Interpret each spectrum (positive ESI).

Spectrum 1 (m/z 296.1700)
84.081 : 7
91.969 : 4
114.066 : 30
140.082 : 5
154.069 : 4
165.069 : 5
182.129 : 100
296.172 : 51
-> By mass alone: 140.082 C6H10N3O+, 114.066 C4H8N3O+, 84.081 C5H10N+. Observed at 138 s.

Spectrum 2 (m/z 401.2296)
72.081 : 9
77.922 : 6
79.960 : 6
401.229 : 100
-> Best ion formula, uncertain: C22H34NaO5+. Another ion of the same compound would help confirm this. Observed at 256 s.

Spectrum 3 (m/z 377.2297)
93.058 : 3
185.994 : 3
274.790 : 3
333.198 : 3
359.220 : 13 = C20H32NaO4+ (H2O lost)
377.229 : 100 = C20H34NaO5+ precursor
-> Ion C20H34NaO5+, likely [M+Na]+ of C20H34O5; structure open. Observed at 266 s.
Ranked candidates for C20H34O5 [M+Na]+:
  0.34 alprostadil, CCCCCC(O)C=CC1C(O)CC(=O)C1CCCCCCC(=O)O
  0.66 none of these

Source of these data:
Organism: Rattus
Instrument: Q Exactive
Preparation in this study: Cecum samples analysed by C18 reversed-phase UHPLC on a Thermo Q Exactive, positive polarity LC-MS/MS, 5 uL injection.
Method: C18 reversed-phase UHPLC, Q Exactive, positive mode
Material: cecum
Dataset: SEED - Rat Cecum
Tags: SEED, CMI, rat, cecum
